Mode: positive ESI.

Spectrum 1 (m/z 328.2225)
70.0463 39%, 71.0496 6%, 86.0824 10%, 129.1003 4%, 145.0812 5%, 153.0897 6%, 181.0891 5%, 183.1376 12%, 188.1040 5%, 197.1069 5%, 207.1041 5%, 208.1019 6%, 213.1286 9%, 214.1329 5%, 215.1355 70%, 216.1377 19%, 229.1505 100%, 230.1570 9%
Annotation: Ion formula C16H30N3O4+; adduct and structure open. A better scan would help confirm this. Much of the strong signal is not assigned to this ion. Eluted at 133 s.

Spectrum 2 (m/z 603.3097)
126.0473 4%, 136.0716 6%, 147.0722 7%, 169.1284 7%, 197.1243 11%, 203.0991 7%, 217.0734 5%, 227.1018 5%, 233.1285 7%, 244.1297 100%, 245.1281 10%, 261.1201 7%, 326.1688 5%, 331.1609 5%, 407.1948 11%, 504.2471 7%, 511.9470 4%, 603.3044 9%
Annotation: [M+H]+ of C29H42N6O8; a weak lead is CC(C)C(N)C(=O)N1CCCC1C(=O)NC(Cc1ccc(O)cc1)C(=O)N1CCCC1C(=O)NC(CCC(N)=O)C(=O)O or something close to it. A better scan would help confirm this. Eluted at 123 s.
Ranked candidates for C29H42N6O8 [M+H]+: CC(C)C(N)C(=O)N1CCCC1C(=O)NC(Cc1ccc(O)cc1)C(=O)N1CCCC1C(=O)NC(CCC(N)=O)C(=O)O, p=59%; something else, p=41%

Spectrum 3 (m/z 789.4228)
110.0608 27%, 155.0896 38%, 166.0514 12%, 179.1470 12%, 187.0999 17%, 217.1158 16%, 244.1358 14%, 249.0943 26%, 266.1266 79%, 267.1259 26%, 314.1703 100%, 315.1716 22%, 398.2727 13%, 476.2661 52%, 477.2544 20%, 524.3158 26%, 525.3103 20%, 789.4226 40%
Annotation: Best ion formula, uncertain: C36H57N10O10+. A better scan would help confirm this. Eluted at 128 s.

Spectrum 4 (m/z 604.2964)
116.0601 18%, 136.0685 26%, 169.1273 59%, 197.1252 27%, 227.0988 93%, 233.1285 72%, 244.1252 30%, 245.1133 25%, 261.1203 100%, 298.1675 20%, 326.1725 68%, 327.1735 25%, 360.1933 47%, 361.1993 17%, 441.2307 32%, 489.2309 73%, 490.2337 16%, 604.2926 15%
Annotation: C29H42N5O9+; most likely C29H41N5O9 as [M+H]+. No structure assigned. A better scan would help confirm this. Eluted at 136 s.
Ranked candidates for C29H41N5O9 [M+H]+: beta-casochemotide-1, CC(C)C(NC(=O)C1CCCN1C(=O)C(N)Cc1ccc(O)cc1)C(=O)NC(CCC(=O)O)C(=O)N1CCCC1C(=O)O, p=43%; something else, p=57%

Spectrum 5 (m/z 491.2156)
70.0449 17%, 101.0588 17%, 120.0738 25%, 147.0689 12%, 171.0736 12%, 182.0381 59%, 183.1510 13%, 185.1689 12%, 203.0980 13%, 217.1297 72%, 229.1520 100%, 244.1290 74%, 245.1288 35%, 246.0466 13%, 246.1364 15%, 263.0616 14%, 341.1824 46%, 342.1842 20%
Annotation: C20H35N4O8S+; most likely C20H34N4O8S as [M+H]+. No structure assigned. A better scan would help confirm this. Eluted at 121 s.

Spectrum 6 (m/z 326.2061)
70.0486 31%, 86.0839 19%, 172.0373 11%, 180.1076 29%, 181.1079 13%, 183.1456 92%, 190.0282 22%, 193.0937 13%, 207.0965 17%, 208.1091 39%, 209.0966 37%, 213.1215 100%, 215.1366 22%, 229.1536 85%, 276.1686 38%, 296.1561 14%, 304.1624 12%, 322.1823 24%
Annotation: Best ion formula, uncertain: C16H28N3O4+. A better scan would help confirm this. Eluted at 127 s.
Ranked candidates for C16H27N3O4 [M+H]+: Ile-Pro-Pro, CCC(C)C(N)C(=O)N1CCCC1C(=O)N1CCCC1C(=O)O, p=15%; Leu-Pro-Pro, CC(C)CC(N)C(=O)N1CCCC1C(=O)N1CCCC1C(=O)O, p=14%; Pro-Ile-Pro, CCC(C)C(NC(=O)C1CCCN1)C(=O)N1CCCC1C(=O)O, p=6%; Pro-Leu-Pro, CC(C)CC(NC(=O)C1CCCN1)C(=O)N1CCCC1C(=O)O, p=3%; something else, p=62%

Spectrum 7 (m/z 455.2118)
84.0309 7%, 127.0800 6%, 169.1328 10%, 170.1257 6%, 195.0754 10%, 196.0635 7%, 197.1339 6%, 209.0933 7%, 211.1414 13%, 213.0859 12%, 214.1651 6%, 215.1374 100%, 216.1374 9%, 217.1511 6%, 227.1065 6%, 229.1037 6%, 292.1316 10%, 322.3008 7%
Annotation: C20H31N4O8+; most likely C20H30N4O8 as [M+H]+. No structure assigned. A better scan would help confirm this. Eluted at 127 s.
Ranked candidates for C20H30N4O8 [M+H]+: CC(C)C(NC(=O)C1CCCN1C(=O)C(CCC(=O)O)NC(=O)C1CCC(=O)N1)C(=O)O (in silico), p=16%; something else, p=84%

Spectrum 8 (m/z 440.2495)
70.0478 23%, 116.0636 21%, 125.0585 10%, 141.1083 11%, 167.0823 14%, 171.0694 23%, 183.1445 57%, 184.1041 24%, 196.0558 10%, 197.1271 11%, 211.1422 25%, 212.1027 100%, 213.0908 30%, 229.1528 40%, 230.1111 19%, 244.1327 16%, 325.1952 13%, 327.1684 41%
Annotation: C20H34N5O6+; most likely C20H33N5O6 as [M+H]+. No structure assigned. A better scan would help confirm this. Eluted at 123 s.
Ranked candidates for C20H33N5O6 [M+H]+: CCC(C)C(N)C(=O)N1CCCC1C(=O)NC(CC(N)=O)C(=O)N1CCCC1C(=O)O (in silico), p=5%; CC(C)CC(N)C(=O)N1CCCC1C(=O)NC(CC(N)=O)C(=O)N1CCCC1C(=O)O (in silico), p=5%; something else, p=90%

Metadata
Source: Pseudomonas aeruginosa
Instrument: microTOF LC
Preparation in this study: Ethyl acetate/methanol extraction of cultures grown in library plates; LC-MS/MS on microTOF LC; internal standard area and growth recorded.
Extract: ethyl acetate/methanol
Strain: PA14
Genotype: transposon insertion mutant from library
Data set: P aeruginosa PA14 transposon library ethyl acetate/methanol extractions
